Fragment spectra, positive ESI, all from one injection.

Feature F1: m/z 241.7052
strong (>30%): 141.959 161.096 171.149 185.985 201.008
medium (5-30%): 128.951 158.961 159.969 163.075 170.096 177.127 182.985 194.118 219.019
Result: No annotation.

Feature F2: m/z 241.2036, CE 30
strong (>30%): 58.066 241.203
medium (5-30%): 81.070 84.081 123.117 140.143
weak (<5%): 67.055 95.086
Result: Low-mass fragments fit 84.081 C5H10N+.

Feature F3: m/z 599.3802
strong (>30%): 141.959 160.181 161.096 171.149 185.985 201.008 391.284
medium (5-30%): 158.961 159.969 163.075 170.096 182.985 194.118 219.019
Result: Low-mass fragments fit 170.096 C12H12N+.

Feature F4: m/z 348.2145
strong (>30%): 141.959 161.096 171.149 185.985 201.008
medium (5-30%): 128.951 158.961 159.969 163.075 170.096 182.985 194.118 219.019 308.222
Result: Not annotated.

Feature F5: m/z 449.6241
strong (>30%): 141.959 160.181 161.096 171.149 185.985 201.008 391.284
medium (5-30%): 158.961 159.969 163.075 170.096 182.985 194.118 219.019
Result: Low-mass fragments fit 170.096 C12H12N+.

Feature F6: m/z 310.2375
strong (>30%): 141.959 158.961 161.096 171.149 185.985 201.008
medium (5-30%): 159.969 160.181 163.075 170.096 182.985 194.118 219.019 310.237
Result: The ion is C18H32NO3+. This scan alone may not settle the call. Much of the strong signal is not assigned to this ion.

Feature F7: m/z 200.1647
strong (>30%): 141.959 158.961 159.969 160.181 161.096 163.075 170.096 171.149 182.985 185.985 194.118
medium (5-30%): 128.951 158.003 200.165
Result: The ion is C11H22NO2+. This scan alone may not settle the call. Much of the strong signal is not assigned to this ion.

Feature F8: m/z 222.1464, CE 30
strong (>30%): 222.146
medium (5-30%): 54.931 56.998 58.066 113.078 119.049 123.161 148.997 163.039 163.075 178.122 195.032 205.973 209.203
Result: The ion is C11H21NNaO2+. Another ion of the same compound would help confirm this.

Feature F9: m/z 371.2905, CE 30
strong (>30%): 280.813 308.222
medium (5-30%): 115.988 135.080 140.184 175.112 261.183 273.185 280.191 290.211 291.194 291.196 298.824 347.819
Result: Low-mass fragments fit 135.080 C9H11O+.

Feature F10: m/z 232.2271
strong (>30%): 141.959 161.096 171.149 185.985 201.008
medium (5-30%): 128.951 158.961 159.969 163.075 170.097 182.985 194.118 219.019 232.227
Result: Unknown.

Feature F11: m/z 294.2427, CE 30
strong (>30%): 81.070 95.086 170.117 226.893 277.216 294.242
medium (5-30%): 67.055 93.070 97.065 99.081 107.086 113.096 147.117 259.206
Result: The ion is C18H32NO2+. (p = 1.00).
Peaks:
294.242 C18H32NO2+ (precursor)
259.206 C18H27O+
170.117 C9H16NO2+
147.117 C11H15+
113.096 C7H13O+
107.086 C8H11+
99.081 C6H11O+
97.065 C6H9O+
95.086 C7H11+
93.070 C7H9+
81.070 C6H9+
67.055 C5H7+

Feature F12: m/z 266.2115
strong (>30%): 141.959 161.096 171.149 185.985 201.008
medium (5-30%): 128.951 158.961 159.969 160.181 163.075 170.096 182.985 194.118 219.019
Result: Tentative composition C16H28NO2+. This scan alone may not settle the call. Much of the strong signal is not assigned to this ion.

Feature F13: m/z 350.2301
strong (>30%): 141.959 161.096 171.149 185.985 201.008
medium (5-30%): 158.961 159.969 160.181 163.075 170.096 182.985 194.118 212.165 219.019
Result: Low-mass fragments fit 160.181 C8H22N3+.

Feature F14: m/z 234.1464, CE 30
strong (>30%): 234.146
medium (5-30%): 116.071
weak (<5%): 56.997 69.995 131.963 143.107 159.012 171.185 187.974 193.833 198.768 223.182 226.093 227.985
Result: The ion is C12H21NNaO2+. Another ion of the same compound would help confirm this.

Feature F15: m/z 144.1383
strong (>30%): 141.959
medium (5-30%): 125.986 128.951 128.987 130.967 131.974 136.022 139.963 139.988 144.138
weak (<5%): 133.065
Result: Tentative composition C8H18NO+. Much of the strong signal is not assigned to this ion.

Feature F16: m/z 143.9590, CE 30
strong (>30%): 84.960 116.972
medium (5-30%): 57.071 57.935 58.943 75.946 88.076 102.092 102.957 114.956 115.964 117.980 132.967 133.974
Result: Likely inorganic or metal-containing ion. (p = 0.80).

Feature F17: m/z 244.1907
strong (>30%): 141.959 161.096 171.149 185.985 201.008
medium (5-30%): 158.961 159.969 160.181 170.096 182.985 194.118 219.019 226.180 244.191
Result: Tentative composition C13H26NO3+. Much of the strong signal is not assigned to this ion.

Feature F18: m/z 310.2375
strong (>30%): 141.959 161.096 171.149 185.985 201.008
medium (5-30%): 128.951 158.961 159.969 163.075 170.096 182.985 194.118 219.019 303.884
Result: The ion is C18H32NO3+. This scan alone may not settle the call. Much of the strong signal is not assigned to this ion.

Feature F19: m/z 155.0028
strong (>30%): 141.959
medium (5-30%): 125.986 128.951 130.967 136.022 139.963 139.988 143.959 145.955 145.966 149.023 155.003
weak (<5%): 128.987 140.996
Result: Likely inorganic or metal-containing ion. (p = 0.80).

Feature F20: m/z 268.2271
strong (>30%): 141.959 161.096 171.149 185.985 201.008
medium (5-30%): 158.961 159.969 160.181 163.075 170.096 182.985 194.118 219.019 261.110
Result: Tentative composition C16H30NO2+. Much of the strong signal is not assigned to this ion.

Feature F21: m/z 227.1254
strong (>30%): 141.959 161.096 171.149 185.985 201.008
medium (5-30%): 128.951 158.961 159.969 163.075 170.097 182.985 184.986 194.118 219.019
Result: No confident match or formula.

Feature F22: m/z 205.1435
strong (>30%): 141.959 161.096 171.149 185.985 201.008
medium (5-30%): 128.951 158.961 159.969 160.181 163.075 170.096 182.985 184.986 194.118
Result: No confident match or formula.

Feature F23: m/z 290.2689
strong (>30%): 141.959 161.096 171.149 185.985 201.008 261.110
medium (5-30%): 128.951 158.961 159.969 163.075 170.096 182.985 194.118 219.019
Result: Unknown.

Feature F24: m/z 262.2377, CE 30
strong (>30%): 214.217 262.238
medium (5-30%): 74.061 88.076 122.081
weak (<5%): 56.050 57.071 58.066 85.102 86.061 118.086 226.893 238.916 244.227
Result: [M+H]+ of C14H31NO3; a weak lead is N,N-bis(2-hydroxyethyl)decan-1-amine oxide, CCCCCCCCCC[N+]([O-])(CCO)CCO or something close to it. (p = 0.63).
Peaks:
262.238 C14H32NO3+ (precursor)
214.217 C13H28NO+
122.081 C4H12NO3+
118.086 C5H12NO2+
88.076 C4H10NO+
74.061 C3H8NO+
58.066 C3H8N+
57.071 C4H9+
56.050 C3H6N+
Possible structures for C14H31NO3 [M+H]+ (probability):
N,N-bis(2-hydroxyethyl)decan-1-amine oxide, CCCCCCCCCC[N+]([O-])(CCO)CCO 0.63
none of these 0.37

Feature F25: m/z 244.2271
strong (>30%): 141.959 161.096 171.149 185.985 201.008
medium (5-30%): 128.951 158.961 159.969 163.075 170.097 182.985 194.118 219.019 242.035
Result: Tentative composition C14H30NO2+. Much of the strong signal is not assigned to this ion.

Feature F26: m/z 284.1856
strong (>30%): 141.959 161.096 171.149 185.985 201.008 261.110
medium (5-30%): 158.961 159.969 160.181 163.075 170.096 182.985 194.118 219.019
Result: Unknown.

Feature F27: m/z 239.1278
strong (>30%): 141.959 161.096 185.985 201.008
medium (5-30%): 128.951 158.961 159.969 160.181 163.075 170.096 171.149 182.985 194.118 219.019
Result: Likely calcium adduct ion: CaC8H22N3ONa+. (p = 0.65).

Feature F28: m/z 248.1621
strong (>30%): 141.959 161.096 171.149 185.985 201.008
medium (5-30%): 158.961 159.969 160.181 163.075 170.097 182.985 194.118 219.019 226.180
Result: The ion is C13H23NNaO2+. Another ion of the same compound would help confirm this. Much of the strong signal is not assigned to this ion.

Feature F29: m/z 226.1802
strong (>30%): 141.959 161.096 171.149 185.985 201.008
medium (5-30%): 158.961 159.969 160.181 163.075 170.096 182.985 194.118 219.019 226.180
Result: Tentative composition C13H24NO2+. Much of the strong signal is not assigned to this ion.
